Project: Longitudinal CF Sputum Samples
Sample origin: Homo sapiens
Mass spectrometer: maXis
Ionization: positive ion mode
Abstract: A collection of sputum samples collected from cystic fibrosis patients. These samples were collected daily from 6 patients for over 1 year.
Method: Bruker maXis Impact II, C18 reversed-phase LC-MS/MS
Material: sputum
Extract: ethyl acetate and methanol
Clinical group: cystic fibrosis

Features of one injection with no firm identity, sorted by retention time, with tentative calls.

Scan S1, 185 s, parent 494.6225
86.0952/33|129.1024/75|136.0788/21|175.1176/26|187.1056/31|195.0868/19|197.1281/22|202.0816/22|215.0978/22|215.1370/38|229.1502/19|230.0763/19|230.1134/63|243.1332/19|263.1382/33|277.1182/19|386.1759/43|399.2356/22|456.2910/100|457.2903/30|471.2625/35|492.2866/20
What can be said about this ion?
By mass alone: 129.1024 C6H13N2O+.

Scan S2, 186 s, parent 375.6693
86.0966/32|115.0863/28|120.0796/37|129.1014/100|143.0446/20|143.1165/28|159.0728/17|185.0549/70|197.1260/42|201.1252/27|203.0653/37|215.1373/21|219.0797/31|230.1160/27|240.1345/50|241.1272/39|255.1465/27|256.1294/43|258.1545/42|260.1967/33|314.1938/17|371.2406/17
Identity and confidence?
By mass alone: 143.0446 C5H7N2O3+, 115.0863 C5H11N2O+, 86.0966 C5H12N+. Commonly read as 86.0966 (leucine or isoleucine immonium), though other structures fit.

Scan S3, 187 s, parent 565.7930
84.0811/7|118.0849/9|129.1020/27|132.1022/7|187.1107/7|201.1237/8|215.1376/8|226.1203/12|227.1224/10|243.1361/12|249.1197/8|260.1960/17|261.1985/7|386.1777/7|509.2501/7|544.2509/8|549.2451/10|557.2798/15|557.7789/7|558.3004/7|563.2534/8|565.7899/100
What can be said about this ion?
By mass alone: 132.1022 C6H14NO2+, 129.1020 C6H13N2O+, 84.0811 C5H10N+. Commonly read as 84.0811 (lysine or pipecolate immonium), though other structures fit.

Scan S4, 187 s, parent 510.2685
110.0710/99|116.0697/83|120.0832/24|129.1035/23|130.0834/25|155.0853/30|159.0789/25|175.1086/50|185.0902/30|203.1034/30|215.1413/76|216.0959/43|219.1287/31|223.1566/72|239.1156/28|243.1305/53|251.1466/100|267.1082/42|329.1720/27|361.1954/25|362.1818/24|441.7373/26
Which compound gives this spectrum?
By mass alone: 155.0853 C12H11+, 116.0697 C5H10NO2+, 110.0710 C5H8N3+. Commonly read as 110.0710 (histidine immonium), though other structures fit.

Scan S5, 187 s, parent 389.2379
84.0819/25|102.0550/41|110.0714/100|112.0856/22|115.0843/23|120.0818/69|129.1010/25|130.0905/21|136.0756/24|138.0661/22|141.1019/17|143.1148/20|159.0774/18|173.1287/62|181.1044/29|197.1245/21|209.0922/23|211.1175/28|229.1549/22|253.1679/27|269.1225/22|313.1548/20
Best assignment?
Ion formula probably C17H33N4O6+. This ion alone may not settle the call. (p = 0.71).
Peak assignments: 229.1549 C11H21N2O3+; 209.0922 C10H13N2O3+; 197.1245 C5H17N4O4+; 173.1287 C8H17N2O2+; 141.1019 C7H13N2O+; 138.0661 C6H8N3O+; 136.0756 C8H10NO+; 129.1010 C6H13N2O+; 110.0714 C5H8N3+; 102.0550 C4H8NO2+

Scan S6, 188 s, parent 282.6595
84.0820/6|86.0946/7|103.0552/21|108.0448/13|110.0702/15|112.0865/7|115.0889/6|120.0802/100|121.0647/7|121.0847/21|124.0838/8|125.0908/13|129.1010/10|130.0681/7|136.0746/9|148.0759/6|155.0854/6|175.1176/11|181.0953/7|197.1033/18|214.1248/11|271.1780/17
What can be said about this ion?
No confident match or formula.

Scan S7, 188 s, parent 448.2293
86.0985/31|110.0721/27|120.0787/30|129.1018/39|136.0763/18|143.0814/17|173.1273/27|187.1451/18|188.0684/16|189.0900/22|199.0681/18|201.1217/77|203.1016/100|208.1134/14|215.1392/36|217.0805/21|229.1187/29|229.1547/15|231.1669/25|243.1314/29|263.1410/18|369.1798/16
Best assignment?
By mass alone: 143.0814 C6H11N2O2+, 129.1018 C6H13N2O+.

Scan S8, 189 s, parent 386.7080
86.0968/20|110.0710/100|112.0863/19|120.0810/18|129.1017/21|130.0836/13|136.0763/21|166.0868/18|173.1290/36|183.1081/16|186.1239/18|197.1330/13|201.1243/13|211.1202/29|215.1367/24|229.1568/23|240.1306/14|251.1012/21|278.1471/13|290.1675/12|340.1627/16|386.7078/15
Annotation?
By mass alone: 129.1017 C6H13N2O+, 120.0810 C8H10N+, 112.0863 C5H10N3+, 110.0710 C5H8N3+, 86.0968 C5H12N+. Commonly read as 120.0810 (phenylalanine immonium), 110.0710 (histidine immonium), 86.0968 (leucine or isoleucine immonium), though other structures fit.

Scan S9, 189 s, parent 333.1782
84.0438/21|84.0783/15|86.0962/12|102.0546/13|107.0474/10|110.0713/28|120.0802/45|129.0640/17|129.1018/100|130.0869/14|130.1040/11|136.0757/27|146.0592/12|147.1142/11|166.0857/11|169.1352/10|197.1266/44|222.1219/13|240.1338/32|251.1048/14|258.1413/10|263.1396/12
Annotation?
By mass alone: 136.0757 C8H10NO+, 129.1018 C6H13N2O+, 120.0802 C8H10N+, 102.0546 C4H8NO2+, 86.0962 C5H12N+, 84.0438 C4H6NO+. Commonly read as 136.0757 (tyrosine immonium), 120.0802 (phenylalanine immonium), 84.0438 (glutamate or glutamine fragment), though other structures fit.

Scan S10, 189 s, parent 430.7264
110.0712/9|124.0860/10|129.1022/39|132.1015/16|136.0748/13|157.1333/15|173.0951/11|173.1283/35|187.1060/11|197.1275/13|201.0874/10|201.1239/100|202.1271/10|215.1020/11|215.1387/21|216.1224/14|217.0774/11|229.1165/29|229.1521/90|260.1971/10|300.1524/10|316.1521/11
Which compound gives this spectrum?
By mass alone: 173.1283 C8H17N2O2+, 157.1333 C8H17N2O+, 132.1015 C6H14NO2+, 129.1022 C6H13N2O+, 124.0860 C6H10N3+, 110.0712 C5H8N3+.

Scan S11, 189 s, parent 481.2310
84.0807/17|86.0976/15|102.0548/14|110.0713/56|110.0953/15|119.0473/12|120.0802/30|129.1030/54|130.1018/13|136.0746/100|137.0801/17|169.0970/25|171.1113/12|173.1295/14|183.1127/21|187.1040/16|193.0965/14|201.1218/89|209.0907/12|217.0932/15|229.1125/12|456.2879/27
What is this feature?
By mass alone: 169.0970 C8H13N2O2+, 120.0802 C8H10N+, 102.0548 C4H8NO2+, 84.0807 C5H10N+. Commonly read as 120.0802 (phenylalanine immonium), 84.0807 (lysine or pipecolate immonium), though other structures fit.

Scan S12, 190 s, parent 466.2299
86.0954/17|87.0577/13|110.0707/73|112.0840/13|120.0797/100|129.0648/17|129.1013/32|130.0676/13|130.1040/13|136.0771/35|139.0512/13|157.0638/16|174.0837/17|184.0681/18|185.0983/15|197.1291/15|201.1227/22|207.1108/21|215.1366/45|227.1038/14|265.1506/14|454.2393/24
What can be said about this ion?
C21H32N5O7+; most likely C21H31N5O7 as [M+H]+. No structure assigned. A better scan would help confirm this. (p = 0.77).
Peak assignments: 265.1506 C9H21N4O5+; 227.1038 C13H13N3O+•; 207.1108 C9H13N5O+•; 201.1227 C9H17N2O3+; 157.0638 C11H9O+; 129.1013 C6H13N2O+; 129.0648 C5H9N2O2+; 120.0797 C8H10N+; 110.0707 C5H8N3+; 86.0954 C5H12N+
Structure candidates for C21H31N5O7 [M+H]+, most likely first: 11% CC(C)C(NC(=O)C(Cc1ccccc1)NC(=O)C(CO)NC(=O)C(N)CC(N)=O)C(=O)O (in silico); 89% other

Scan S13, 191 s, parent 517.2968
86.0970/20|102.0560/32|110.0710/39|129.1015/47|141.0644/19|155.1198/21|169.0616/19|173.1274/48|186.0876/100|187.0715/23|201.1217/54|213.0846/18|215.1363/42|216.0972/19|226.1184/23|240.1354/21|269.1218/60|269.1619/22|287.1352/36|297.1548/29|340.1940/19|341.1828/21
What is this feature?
C22H41N6O8+; most likely C22H40N6O8 as [M+H]+. No structure assigned. A better scan would help confirm this. (p = 0.81).
Peak assignments: 341.1828 C17H27NO6+•; 287.1352 C11H19N4O5+; 269.1218 C10H21O8+; 226.1184 C10H16N3O3+; 216.0972 C8H14N3O4+; 186.0876 C7H12N3O3+; 173.1274 C8H17N2O2+; 129.1015 C6H13N2O+; 110.0710 C5H8N3+; 86.0970 C5H12N+

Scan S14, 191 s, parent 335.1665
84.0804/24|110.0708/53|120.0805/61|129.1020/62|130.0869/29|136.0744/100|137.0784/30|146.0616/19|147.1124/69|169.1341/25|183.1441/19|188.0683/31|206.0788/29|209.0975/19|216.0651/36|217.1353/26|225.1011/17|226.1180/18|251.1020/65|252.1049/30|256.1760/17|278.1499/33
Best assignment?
By mass alone: 129.1020 C6H13N2O+, 120.0805 C8H10N+, 110.0708 C5H8N3+, 84.0804 C5H10N+. Commonly read as 120.0805 (phenylalanine immonium), 110.0708 (histidine immonium), 84.0804 (lysine or pipecolate immonium), though other structures fit.

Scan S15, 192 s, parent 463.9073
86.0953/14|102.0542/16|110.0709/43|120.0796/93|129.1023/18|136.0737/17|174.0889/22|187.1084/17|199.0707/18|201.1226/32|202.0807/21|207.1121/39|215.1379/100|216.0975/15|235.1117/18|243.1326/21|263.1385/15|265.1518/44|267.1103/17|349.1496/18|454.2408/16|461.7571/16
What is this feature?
By mass alone: 129.1023 C6H13N2O+, 110.0709 C5H8N3+, 102.0542 C4H8NO2+. Commonly read as 110.0709 (histidine immonium), though other structures fit.

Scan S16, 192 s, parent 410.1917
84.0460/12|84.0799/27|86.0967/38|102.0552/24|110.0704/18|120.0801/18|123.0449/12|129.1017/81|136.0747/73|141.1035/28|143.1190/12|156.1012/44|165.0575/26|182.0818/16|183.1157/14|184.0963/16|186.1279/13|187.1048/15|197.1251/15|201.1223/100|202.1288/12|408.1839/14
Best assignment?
[M+H]+ of C19H27N3O7; a weak lead is Leu-Asp-Tyr, CC(C)CC(N)C(=O)NC(CC(=O)O)C(=O)NC(Cc1ccc(O)cc1)C(=O)O or something close to it. Likely class: Polypeptides. (p = 0.51).
Peak assignments: 201.1223 C9H17N2O3+; 186.1279 C13H16N+; 184.0963 C9H14NO3+; 183.1157 C14H15+; 165.0575 C12H7N+•; 156.1012 C8H14NO2+; 136.0747 C8H10NO+; 129.1017 C6H13N2O+; 120.0801 C8H10N+; 110.0704 C5H8N3+; 102.0552 C4H8NO2+; 86.0967 C5H12N+; 84.0799 C5H10N+

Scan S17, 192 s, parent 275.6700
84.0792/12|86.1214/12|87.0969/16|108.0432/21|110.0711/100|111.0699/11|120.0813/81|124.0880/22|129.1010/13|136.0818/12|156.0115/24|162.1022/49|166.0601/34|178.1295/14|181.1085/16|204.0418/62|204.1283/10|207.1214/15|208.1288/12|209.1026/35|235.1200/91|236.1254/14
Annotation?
No confident match or formula.

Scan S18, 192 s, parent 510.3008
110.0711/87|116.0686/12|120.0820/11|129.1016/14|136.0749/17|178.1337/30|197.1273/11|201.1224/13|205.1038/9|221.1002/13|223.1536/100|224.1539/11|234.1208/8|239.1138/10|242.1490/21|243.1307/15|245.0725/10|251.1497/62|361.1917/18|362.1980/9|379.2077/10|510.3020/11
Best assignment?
C23H40N7O6+; most likely C23H39N7O6 as [M+H]+. No structure assigned. (p = 0.86).
Peak assignments: 510.3020 C23H40N7O6+ precursor; 379.2077 C17H27N6O4+; 251.1497 C12H19N4O2+; 242.1490 C11H20N3O3+; 239.1138 C10H15N4O3+; 223.1536 C10H23O5+; 201.1224 C9H17N2O3+; 197.1273 C10H17N2O2+; 178.1337 C10H16N3+; 136.0749 C8H10NO+; 129.1016 C6H13N2O+; 110.0711 C5H8N3+

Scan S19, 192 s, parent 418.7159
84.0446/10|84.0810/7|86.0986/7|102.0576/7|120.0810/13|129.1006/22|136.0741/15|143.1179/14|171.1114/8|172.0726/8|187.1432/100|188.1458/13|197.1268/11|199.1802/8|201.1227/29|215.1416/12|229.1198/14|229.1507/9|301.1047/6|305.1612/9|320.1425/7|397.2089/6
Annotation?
By mass alone: 143.1179 C7H15N2O+, 120.0810 C8H10N+, 84.0810 C5H10N+, 84.0446 C4H6NO+.

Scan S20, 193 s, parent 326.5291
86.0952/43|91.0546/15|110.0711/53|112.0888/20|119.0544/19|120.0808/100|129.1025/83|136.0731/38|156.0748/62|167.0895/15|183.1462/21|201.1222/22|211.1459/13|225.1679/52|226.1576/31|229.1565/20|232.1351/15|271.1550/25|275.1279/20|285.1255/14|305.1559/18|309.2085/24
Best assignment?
By mass alone: 120.0808 C8H10N+, 110.0711 C5H8N3+, 91.0546 C7H7+. Commonly read as 120.0808 (phenylalanine immonium), 110.0711 (histidine immonium), 91.0546 (benzyl or tropylium), though other structures fit.

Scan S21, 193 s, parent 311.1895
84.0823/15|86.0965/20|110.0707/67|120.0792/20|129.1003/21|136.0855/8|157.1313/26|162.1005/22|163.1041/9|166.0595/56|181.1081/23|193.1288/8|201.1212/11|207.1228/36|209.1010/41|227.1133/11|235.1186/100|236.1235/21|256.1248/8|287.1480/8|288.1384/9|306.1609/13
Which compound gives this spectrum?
By mass alone: 110.0707 C5H8N3+, 86.0965 C5H12N+. Commonly read as 110.0707 (histidine immonium), 86.0965 (leucine or isoleucine immonium), though other structures fit.

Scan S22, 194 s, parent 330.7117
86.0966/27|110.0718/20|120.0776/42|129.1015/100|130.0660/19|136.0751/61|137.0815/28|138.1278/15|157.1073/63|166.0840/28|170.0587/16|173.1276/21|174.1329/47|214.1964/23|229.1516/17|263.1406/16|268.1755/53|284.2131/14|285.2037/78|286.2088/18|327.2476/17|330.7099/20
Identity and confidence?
By mass alone: 86.0966 C5H12N+. Commonly read as 86.0966 (leucine or isoleucine immonium), though other structures fit.
